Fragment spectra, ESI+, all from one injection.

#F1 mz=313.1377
278.1014   100 (C14H16NO5+ loss of H2O + NH3)
236.0889   100 (C12H14NO4+ loss of C2H7NO2)
253.1155   85 (C12H17N2O4+ loss of C2H4O2)
313.1377   48 (precursor)
208.0934   46
250.1067   42 (C13H16NO4+ loss of CH5NO2)
260.0884   31 (C14H14NO4+ loss of 2 H2O + NH3)
210.1112   21 (C11H16NO3+)
277.1172   17 (C14H17N2O4+ loss of 2 H2O)
164.1057   17 (C10H14NO+)
Best ion formula, uncertain: C14H21N2O6+. Confidence 0.80. tR 2.4 min.

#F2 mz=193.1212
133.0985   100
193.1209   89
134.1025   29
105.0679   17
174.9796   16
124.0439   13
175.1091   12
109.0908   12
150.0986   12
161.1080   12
Ion formula C12H17O2+; adduct and structure open. Much of the strong signal is not assigned to this ion. tR 2.4 min.

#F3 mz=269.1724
269.1725   100 (precursor)
191.0682   39
251.1624   16 (C15H23O3+ loss of H2O)
233.1521   16 (C15H21O2+ loss of 2 H2O)
165.0883   10
150.0659   8 (C9H10O2+•)
193.1206   8 (C12H17O2+ loss of C3H8O2)
107.0479   7 (C7H7O+)
189.1286   7
173.1302   6 (C13H17+ loss of C2H8O4)
Ion C15H25O4+, likely [M+H]+ of C15H24O4; structure open. Confidence 0.89. tR 2.4 min.

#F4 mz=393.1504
393.1502   100 (precursor)
216.0861   85
300.1077   54 (C14H14N5O3+ loss of C2H7NO3)
240.0868   31
246.0973   13
204.0866   11
217.0921   11
230.1042   10 (C13H14N2O2+•)
225.0615   10
391.1876   7
Tentatively COC(=O)NC(C(=O)OC)C(O)Cc1c(C)nc2n(C)c3nc[nH]c3c(=O)n12 (C16H20N6O6, [M+H]+). Confidence 0.63. tR 2.4 min.
Possible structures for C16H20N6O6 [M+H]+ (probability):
- COC(=O)NC(C(=O)OC)C(O)Cc1c(C)nc2n(C)c3nc[nH]c3c(=O)n12 0.63
- COC(=O)NC(CC(O)c1c(C)nc2n(C)c3nc[nH]c3c(=O)n12)C(=O)OC (in silico) 0.03
- none of these 0.34

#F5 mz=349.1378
254.0802   100 (C15H12NO3+ loss of C2H9NO3)
349.1396   90 (precursor)
331.1270   84 (C17H19N2O5+ loss of H2O)
347.1218   46
271.1074   31 (C15H15N2O3+ loss of C2H6O3)
347.1660   27
180.0826   24
120.0794   23 (C8H10N+)
332.1317   23
208.0725   22 (C11H12O4+•)
Best ion formula, uncertain: C17H21N2O6+. Confidence 0.61. tR 2.4 min.

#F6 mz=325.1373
191.0802   100 (C10H11N2O2+)
325.1377   86 (precursor)
307.1260   29 (C15H19N2O5+ loss of H2O)
192.0839   18
175.0853   11 (C10H11N2O+)
308.1274   11
173.0690   9 (C10H9N2O+)
84.0803   6 (C5H10N+)
81.0331   6 (C5H5O+)
147.0914   5 (C9H11N2+)
Likely Quinoxalinedione + 2Methyl +, Cc1cc2[nH]c(=O)c(=O)n(CC(O)C(O)C(O)CO)c2cc1C (C15H20N2O6, [M+H]+). Confidence 0.75. tR 2.4 min.
Possible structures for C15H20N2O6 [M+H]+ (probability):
- Quinoxalinedione + 2Methyl +, Cc1cc2[nH]c(=O)c(=O)n(CC(O)C(O)C(O)CO)c2cc1C 0.75
- Cc1cc2[nH]c(=O)c(=O)[nH]c2c(CC(O)C(O)C(O)CO)c1C 0.05
- none of these 0.20

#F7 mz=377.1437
377.1443   100 (precursor)
243.0867   40 (C12H11N4O2+)
172.0841   12
198.0682   9
244.0903   7
375.1725   6
81.0346   4
216.0756   4 (C11H10N3O2+)
200.0748   4
359.1350   3 (C17H19N4O5+ loss of H2O)
Tentatively Riboflavin, Cc1cc2nc3c(=O)[nH]c(=O)nc-3n(CC(O)C(O)C(O)CO)c2cc1C (C17H20N4O6, [M+H]+). Confidence 0.58. tR 2.4 min.
Possible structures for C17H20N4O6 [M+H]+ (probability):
- Riboflavin, Cc1cc2nc3c(=O)[nH]c(=O)nc-3n(CC(O)C(O)C(O)CO)c2cc1C 0.58
- Cc1ccc2c(nc3c(=O)[nH]c(=O)nc-3n2CC(O)C(O)C(O)CO)c1C 0.10
- C=c1nc2c(c(=O)[nH]1)=Nc1cc(C)c(O)cc1N2CC(O)C(O)C(O)CO 0.06
- Cc1ccc2nc3c(=O)[nH]c(=O)nc-3n(CC(O)C(O)C(O)CO)c2c1C 0.03
- none of these 0.23

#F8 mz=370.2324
370.2321   100 (precursor)
324.2277   13 (C17H30N3O3+ loss of CH2O2)
156.0754   7 (C6H10N3O2+)
368.1844   5
368.2054   5
110.0709   5 (C5H8N3+)
368.1348   3
116.0695   3 (C5H10NO2+)
112.0849   3 (C5H10N3+)
296.2084   2 (C16H28N2O3+•)
Best ion formula, uncertain: C18H32N3O5+. Confidence 0.78. tR 2.5 min.

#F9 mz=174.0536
146.0584   100 (C9H8NO+ loss of CO)
128.0481   16 (C9H6N+ loss of CH2O2)
174.0567   14
147.0628   11
132.0467   8
152.1216   6
153.1177   5
145.9818   5
103.1257   4
110.0653   4
Ion formula C10H8NO2+; adduct and structure open. A better scan would help confirm this. Confidence 0.91. tR 2.5 min.
Possible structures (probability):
- N-Phenylmaleimide, O=C1C=CC(=O)N1c1ccccc1 as [M+H]+ 0.07
- (2-oxo-2,3-dihydro-1H-indol-3-yl)acetic acid, O=C(O)CC1C(O)=Nc2ccccc21 as [M+H-H2O]+ 0.05
- none of these 0.88

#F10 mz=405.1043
214.0458   100 (C10H9NNaO3+)
403.2212   30
403.1541   23
84.0791   18 (C5H10N+)
238.0910   15
130.0856   15 (C6H12NO2+)
188.0719   15
194.0545   13
403.2614   13
198.0902   12 (C13H12NO+)
Best ion formula, uncertain: C20H18N2NaO6+. This ion alone may not settle the call. Confidence 0.57. tR 2.5 min.

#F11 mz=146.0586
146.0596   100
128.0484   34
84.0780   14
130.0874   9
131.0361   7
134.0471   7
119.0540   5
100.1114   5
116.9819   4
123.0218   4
Ion formula C9H8NO+; adduct and structure open. A better scan would help confirm this. tR 2.5 min.

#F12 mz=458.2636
458.2645   100 (precursor)
206.1145   26
222.1111   17 (C12H16NO3+)
456.2221   11
456.1852   9
276.2083   9 (C18H28O2+•)
120.0785   8
441.2382   8 (C25H33N2O5+ loss of NH3)
456.2693   8
116.0694   7 (C5H10NO2+)
Best ion formula, uncertain: C25H36N3O5+. Confidence 0.65. tR 2.5 min.

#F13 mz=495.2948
495.2959   100 (precursor)
225.0888   14 (C15H13O2+)
466.2687   11 (C27H36N3O4+ loss of CH3N)
452.2525   11 (C26H34N3O4+ loss of C2H5N)
493.2539   9
493.1996   7
421.2120   7 (C25H29N2O4+ loss of C3H10N2)
86.0966   6 (C5H12N+)
492.1733   6
155.1174   6 (C8H15N2O+)
Ion C28H39N4O4+, likely [M+H]+ of C28H38N4O4; structure open. A better scan would help confirm this. Confidence 0.87. tR 2.5 min.

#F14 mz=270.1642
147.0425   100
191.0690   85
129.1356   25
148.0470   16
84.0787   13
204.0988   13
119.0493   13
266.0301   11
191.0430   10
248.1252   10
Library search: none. Formula: undetermined. tR 2.6 min.

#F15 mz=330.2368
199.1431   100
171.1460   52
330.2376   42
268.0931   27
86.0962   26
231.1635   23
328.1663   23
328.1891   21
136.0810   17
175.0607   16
Best ion formula, uncertain: C16H32N3O4+. tR 2.6 min.

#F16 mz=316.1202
234.1469   100 (C14H20NO2+ loss of H2O3S)
316.1221   25 (precursor)
235.1530   24
148.0746   16 (C9H10NO+)
192.1350   16
216.1395   16 (C11H22NOS+ loss of C3O4)
314.1799   16
176.1074   14
283.1327   9
297.1433   9
Best ion formula, uncertain: C14H22NO5S+. Confidence 0.59. tR 2.6 min.

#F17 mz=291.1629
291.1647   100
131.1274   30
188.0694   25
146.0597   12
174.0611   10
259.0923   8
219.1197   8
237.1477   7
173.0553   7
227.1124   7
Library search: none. Formula: undetermined. By mass alone: 131.1274 C5H15N4+. tR 2.6 min.

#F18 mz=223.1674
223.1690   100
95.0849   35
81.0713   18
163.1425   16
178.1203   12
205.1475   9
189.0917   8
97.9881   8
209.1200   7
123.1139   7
Ion formula C14H23O2+; adduct and structure open. A better scan would help confirm this. tR 2.6 min.

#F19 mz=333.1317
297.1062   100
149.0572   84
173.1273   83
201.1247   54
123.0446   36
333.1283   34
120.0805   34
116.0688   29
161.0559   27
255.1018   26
Probably not a sample metabolite as such: calcium adduct ion, CaC12H25N2O6+. Confidence 0.50. tR 2.6 min.

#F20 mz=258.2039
258.2052   100 (precursor)
240.1947   27 (C14H26NO2+ loss of H2O)
222.1833   6 (C14H24NO+ loss of 2 H2O)
241.1982   3
98.0583   1 (C5H8NO+)
121.1028   1
200.0346   1
145.0555   1
239.0707   1
234.0014   1
Ion C14H28NO3+, likely [M+H]+ of C14H27NO3; structure open. A better scan would help confirm this. Confidence 0.75. tR 2.6 min.

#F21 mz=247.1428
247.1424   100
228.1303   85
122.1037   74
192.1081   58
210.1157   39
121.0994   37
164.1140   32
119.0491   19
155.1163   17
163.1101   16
Best ion formula, uncertain: C14H19N2O2+. This spectrum alone may not be enough to confirm it. tR 2.6 min.

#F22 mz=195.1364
135.1156   100 (C10H15+ loss of C2H4O2)
195.1368   48 (precursor)
136.1191   12
177.1244   8
125.0602   8
135.0438   7
173.9816   7
139.0737   6 (C8H11O2+ loss of C4H8)
107.0842   5 (C8H11+ loss of C4H8O2)
133.1038   4
Ion formula C12H19O2+; adduct and structure open. A better scan would help confirm this. Confidence 0.97. tR 2.7 min.
Possible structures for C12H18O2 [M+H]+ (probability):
- C=C(C)C1CC=C(C)C(OC(C)=O)C1 0.22
- (4-prop-1-en-2-ylcyclohexen-1-yl)methyl acetate, C=C(C)C1CC=C(COC(C)=O)CC1 0.04
- none of these 0.74

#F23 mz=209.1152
191.1036   100
121.1012   57 (C9H13+ loss of C3H4O3)
163.1099   55 (C11H15O+ loss of CH2O2)
121.0628   54 (C8H9O+ loss of C4H8O2)
209.1171   53 (precursor)
192.1119   18 (C12H16O2+•)
81.0706   15
167.0741   14
145.0958   14
167.1054   13 (C10H15O2+ loss of C2H2O)
Ion C12H17O3+, likely [M+H]+ of C12H16O3; structure open. Confidence 0.73. tR 2.7 min.

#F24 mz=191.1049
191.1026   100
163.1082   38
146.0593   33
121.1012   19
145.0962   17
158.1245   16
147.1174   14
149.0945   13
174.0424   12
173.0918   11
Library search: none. Formula: undetermined. Precursor loses C2H2O to 149.0945. By mass alone: 121.1012 C9H13+. tR 2.7 min.

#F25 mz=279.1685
120.0797   100 (C8H10N+)
86.0955   80 (C5H12N+)
279.1678   79 (precursor)
166.0831   19
238.9971   15
87.1000   11
121.0784   11
121.0669   10
132.1011   10 (C6H14NO2+)
234.1187   9
Tentatively H-Leu-Phe-OH, CC(C)CC(N)C(=O)NC(Cc1ccccc1)C(=O)O or a related isomer (C15H22N2O3, [M+H]+). Confidence 0.58. tR 2.7 min.
Possible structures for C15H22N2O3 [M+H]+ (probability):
- H-Leu-Phe-OH, CC(C)CC(N)C(=O)NC(Cc1ccccc1)C(=O)O 0.32
- H-Ile-Phe, CCC(C)C(N)C(=O)NC(Cc1ccccc1)C(=O)O 0.14
- none of these 0.54

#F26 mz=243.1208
225.1109   100 (C12H17O4+ loss of H2O)
179.1054   79 (C11H15O2+ loss of CH2O2 + H2O)
165.0888   38 (C10H13O2+ loss of C2H6O3)
119.0863   35
180.1085   25
243.1178   22
207.0961   19
117.0686   16 (C9H9+)
226.1142   14
197.1161   14 (C11H17O3+ loss of CH2O2)
Best ion formula, uncertain: C12H19O5+. This ion alone may not settle the call. Confidence 0.85. tR 2.7 min.

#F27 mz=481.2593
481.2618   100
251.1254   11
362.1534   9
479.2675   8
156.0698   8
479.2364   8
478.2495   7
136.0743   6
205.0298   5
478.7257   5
Best ion formula, uncertain: C21H38N4NaO7+. This ion alone may not settle the call. tR 2.7 min.

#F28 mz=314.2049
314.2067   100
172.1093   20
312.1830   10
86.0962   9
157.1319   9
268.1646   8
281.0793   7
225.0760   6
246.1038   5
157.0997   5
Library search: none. Formula: undetermined. By mass alone: 86.0962 C5H12N+. tR 2.8 min.

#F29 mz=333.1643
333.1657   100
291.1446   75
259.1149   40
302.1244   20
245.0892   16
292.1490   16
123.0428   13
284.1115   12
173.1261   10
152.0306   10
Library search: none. Formula: undetermined. tR 2.8 min.

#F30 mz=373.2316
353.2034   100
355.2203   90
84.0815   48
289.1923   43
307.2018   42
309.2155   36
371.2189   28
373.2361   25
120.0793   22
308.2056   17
Best ion formula, uncertain: C18H33N2O6+. tR 2.8 min.

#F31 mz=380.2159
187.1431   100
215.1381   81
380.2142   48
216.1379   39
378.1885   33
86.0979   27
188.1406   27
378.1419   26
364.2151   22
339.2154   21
Best ion formula, uncertain: C19H30N3O5+. tR 2.8 min.

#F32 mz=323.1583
182.0792   100 (C9H12NO3+)
164.0680   77
321.2137   37
136.0731   30
124.0749   22 (C7H10NO+)
323.1549   17 (precursor)
150.1254   16
183.0818   14
222.1103   11 (C12H16NO3+)
190.0817   10
Best ion formula, uncertain: C16H23N2O5+. A better scan would help confirm this. Confidence 0.89. tR 2.8 min.

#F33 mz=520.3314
520.3286   100 (precursor)
503.3051   56 (C22H47O12+ loss of NH3)
133.0843   27 (C6H13O3+)
504.3107   13
89.0600   13 (C4H9O2+)
518.2928   12
518.2240   9
501.2420   8
510.7782   8
177.1104   8 (C8H17O4+)
Likely undecaethylene glycol, OCCOCCOCCOCCOCCOCCOCCOCCOCCOCCOCCO (C22H46O12, [M+NH4]+). Confidence 0.82. tR 2.8 min.
Possible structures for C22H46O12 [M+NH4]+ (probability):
- undecaethylene glycol, OCCOCCOCCOCCOCCOCCOCCOCCOCCOCCOCCO 0.82
- none of these 0.18

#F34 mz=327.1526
267.1325   100 (C13H19N2O4+ loss of C2H4O2)
250.1060   70 (C13H16NO4+ loss of C2H7NO2)
327.1548   62 (precursor)
222.1095   58 (C12H16NO3+)
325.1176   35
325.1714   33
264.1176   32
308.1590   29
224.1230   27
84.0814   27 (C5H10N+)
Ion formula C15H23N2O6+; adduct and structure open. A better scan would help confirm this. Confidence 0.93. tR 2.9 min.

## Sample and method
Organism or sample type: Mus musculus
Instrument: maXis
Study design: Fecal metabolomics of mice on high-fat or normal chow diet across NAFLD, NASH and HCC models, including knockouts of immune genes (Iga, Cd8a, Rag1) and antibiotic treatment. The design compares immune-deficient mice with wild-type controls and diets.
Strain: C57Bl/6
Extract: ethanol-water (9:1)
Treatment: normal chow diet
Time: 6 months
Antibiotics: none
Method: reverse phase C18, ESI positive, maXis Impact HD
Genotype: wild type
Material: feces
Study: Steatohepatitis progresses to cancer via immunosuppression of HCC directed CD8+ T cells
